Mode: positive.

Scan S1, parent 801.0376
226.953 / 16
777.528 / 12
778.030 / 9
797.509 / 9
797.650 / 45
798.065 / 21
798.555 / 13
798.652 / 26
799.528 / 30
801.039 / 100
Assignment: Not annotated. Eluted at 8.8 min.

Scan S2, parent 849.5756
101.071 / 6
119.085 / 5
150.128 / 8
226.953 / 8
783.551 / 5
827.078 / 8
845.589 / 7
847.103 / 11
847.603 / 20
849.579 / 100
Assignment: By mass alone: 150.128 C10H16N+, 119.085 C9H11+, 101.071 C4H9N2O+. Eluted at 9.8 min.

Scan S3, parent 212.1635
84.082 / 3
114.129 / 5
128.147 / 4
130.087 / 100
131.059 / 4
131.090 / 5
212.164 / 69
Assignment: Ion C12H22NO2+, likely [M+H]+ of C12H21NO2; structure open. This scan alone may not settle the call. (p = 0.74). Eluted at 10.0 min.
Peak assignments: 130.087 C6H12NO2+; 212.164 C12H22NO2+ precursor
Chance of each structure for C12H21NO2 [M+H]+: 1-(cyclohexylamino)cyclopentane-1-carboxylic acid, O=C(O)C1(NC2CCCCC2)CCCC1, p=12%; cyclohexyl piperidine-2-carboxylate, O=C(OC1CCCCC1)C1CCCCN1, p=3%; cyclohexyl piperidine-1-carboxylate, O=C(OC1CCCCC1)N1CCCCC1, p=3%; not listed, p=82%

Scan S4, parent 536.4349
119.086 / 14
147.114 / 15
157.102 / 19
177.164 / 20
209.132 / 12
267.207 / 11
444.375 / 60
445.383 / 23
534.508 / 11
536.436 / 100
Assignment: By mass alone: 119.086 C9H11+. Eluted at 9.9 min.

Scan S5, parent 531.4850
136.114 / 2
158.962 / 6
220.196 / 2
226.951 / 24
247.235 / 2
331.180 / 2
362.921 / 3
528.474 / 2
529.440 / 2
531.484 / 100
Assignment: The ion is C32H64N2NaO2+. This ion alone may not settle the call. Eluted at 9.7 min.

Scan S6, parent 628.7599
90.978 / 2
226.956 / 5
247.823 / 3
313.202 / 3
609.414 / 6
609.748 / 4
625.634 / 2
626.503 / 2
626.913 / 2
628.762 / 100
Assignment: Likely inorganic or metal-containing ion. This scan alone may not settle the call. (p = 0.57). Eluted at 9.4 min.

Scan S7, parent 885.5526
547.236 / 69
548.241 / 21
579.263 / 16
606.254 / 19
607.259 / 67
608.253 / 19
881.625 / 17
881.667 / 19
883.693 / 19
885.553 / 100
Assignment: Ion C55H73N4O6+, likely [M+H]+ of C55H72N4O6; structure open. Eluted at 9.4 min.

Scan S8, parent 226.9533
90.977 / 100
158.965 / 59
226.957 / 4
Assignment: Reads as salt cluster ion (C3HO4F3Na3+). (p = 0.97). Eluted at 9.3 min.

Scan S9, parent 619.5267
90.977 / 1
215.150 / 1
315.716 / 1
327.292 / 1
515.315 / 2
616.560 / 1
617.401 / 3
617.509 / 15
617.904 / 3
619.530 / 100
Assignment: Ion formula probably C39H71O5+. This scan alone may not settle the call. Eluted at 9.1 min.

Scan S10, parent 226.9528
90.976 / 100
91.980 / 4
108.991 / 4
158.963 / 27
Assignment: Reads as salt cluster ion (C3HO4F3Na3+). (p = 0.97). Eluted at 10.5 min.

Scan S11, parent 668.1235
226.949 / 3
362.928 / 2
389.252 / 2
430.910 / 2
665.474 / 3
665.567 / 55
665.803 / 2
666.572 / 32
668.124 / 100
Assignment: Likely inorganic or metal-containing ion. (p = 0.65). Eluted at 10.1 min.

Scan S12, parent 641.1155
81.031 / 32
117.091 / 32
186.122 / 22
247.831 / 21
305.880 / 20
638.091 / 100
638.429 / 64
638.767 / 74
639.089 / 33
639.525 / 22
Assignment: Ion formula probably C30H25O16+. This scan alone may not settle the call. Much of the strong signal is not assigned to this ion. Eluted at 9.7 min.

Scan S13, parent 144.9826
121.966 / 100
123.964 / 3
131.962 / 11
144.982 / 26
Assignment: Likely inorganic or metal-containing ion. (p = 0.80). Eluted at 9.7 min.

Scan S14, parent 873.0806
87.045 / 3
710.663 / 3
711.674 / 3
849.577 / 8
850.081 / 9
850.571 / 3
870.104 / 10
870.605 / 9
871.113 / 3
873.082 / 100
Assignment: By mass alone: 87.045 C4H7O2+. Eluted at 9.3 min.

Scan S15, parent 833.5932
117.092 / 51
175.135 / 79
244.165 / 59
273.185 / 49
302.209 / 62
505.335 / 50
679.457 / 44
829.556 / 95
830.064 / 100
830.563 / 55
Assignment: By mass alone: 117.092 C6H13O2+. Eluted at 8.9 min.

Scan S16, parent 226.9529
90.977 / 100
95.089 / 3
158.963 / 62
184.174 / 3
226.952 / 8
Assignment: Reads as salt cluster ion (C3HO4F3Na3+). (p = 0.97). Eluted at 9.9 min.

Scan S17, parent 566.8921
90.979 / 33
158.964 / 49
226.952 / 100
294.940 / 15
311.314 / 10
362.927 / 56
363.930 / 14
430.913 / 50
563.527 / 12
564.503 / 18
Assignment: Likely inorganic or metal-containing ion. (p = 0.80). Eluted at 10.3 min.

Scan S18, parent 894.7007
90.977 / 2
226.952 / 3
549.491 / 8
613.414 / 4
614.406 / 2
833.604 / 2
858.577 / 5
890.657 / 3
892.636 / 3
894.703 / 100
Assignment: The ion is C50H97NNaO10+. This ion alone may not settle the call. Eluted at 9.2 min.

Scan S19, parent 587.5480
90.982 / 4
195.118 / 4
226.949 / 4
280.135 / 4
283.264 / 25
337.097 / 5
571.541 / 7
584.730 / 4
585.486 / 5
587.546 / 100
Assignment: Ion formula probably C36H72N2NaO2+. This ion alone may not settle the call. Eluted at 8.9 min.

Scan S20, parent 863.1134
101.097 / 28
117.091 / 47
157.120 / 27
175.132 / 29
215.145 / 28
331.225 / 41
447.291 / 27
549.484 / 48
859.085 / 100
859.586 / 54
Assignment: By mass alone: 101.097 C6H13O+. Eluted at 9.1 min.

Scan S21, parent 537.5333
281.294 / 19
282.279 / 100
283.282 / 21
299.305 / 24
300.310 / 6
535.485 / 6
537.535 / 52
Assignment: [M+H]+ of C34H68N2O2; a weak lead is N-[2-(hexadecanoylamino)ethyl]hexadecanamide, CCCCCCCCCCCCCCCC(=O)NCCNC(=O)CCCCCCCCCCCCCCC or something close to it. (p = 0.66). Eluted at 10.4 min.
Peak assignments: 281.294 C18H37N2+; 282.279 C18H36NO+; 299.305 C18H39N2O+; 537.535 C34H69N2O2+ precursor
Chance of each structure for C34H68N2O2 [M+H]+: N-[2-(hexadecanoylamino)ethyl]hexadecanamide, CCCCCCCCCCCCCCCC(=O)NCCNC(=O)CCCCCCCCCCCCCCC, p=66%; not listed, p=34%

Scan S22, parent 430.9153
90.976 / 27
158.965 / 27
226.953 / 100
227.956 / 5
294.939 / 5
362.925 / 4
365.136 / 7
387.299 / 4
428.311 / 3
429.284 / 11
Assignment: Likely inorganic or metal-containing ion. (p = 0.80). Eluted at 10.2 min.

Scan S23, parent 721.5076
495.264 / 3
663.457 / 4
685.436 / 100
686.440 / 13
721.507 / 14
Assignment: Ion formula probably C44H70N2O4P+. This ion alone may not settle the call. Much of the strong signal is not assigned to this ion. Eluted at 10.3 min.

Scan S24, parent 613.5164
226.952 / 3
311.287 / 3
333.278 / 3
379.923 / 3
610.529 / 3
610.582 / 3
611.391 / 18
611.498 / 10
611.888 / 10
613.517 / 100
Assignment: Ion formula probably C40H69O4+. This scan alone may not settle the call. Eluted at 10.0 min.

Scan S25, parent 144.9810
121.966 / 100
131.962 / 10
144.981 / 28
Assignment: Likely inorganic or metal-containing ion. (p = 0.80). Eluted at 10.1 min.

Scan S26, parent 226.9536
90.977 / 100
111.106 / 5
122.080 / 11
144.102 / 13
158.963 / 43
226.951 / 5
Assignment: Reads as salt cluster ion (C3HO4F3Na3+). (p = 0.97). Eluted at 8.9 min.

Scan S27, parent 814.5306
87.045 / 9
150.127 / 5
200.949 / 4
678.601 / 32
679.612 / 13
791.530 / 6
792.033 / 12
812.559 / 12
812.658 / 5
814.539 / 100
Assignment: By mass alone: 150.127 C10H16N+. Eluted at 9.0 min.

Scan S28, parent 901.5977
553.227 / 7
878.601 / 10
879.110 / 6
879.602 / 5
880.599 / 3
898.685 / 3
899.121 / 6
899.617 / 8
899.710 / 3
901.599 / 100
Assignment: No annotation. Eluted at 9.5 min.

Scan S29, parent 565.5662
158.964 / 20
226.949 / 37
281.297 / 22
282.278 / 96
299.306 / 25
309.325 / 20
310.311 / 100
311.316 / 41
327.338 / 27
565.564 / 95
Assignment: [M+H]+ of C36H72N2O2; probably N-[2-(hexadecanoylamino)ethyl]octadecanamide, CCCCCCCCCCCCCCCCCC(=O)NCCNC(=O)CCCCCCCCCCCCCCC or a near isomer. Likely class: Fatty Acyls. (p = 0.73). Eluted at 9.0 min.
Peak assignments: 282.278 C18H36NO+; 299.306 C18H39N2O+; 309.325 C20H41N2+; 310.311 C20H40NO+; 327.338 C20H43N2O+; 565.564 C36H73N2O2+ precursor
Chance of each structure for C36H72N2O2 [M+H]+: N-[2-(hexadecanoylamino)ethyl]octadecanamide, CCCCCCCCCCCCCCCCCC(=O)NCCNC(=O)CCCCCCCCCCCCCCC, p=73%; not listed, p=27%

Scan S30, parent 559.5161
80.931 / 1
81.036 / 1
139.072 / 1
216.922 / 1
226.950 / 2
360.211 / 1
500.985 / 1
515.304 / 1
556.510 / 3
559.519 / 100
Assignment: The ion is C34H68N2NaO2+. This ion alone may not settle the call. Eluted at 10.4 min.

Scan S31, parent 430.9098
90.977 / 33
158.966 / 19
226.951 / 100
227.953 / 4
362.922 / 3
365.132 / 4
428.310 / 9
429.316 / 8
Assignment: Likely inorganic or metal-containing ion. (p = 0.80). Eluted at 9.9 min.

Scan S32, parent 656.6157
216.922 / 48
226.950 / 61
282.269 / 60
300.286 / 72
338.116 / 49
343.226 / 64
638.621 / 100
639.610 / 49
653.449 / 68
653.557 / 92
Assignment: Ion formula probably C40H82NO5+. This scan alone may not settle the call. Eluted at 8.9 min.

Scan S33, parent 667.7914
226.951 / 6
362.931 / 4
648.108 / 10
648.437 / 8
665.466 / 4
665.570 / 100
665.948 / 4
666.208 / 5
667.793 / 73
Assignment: Likely inorganic or metal-containing ion. (p = 0.80). Eluted at 9.9 min.

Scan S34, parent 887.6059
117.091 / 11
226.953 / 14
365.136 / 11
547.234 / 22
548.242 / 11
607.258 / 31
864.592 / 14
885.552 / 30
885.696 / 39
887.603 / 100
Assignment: By mass alone: 117.091 C6H13O2+. Eluted at 9.3 min.

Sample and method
Organism: Homo sapiens
Mass spectrometer: maXis
Run details: material: feces
Title: Danone fermentation study
Accession: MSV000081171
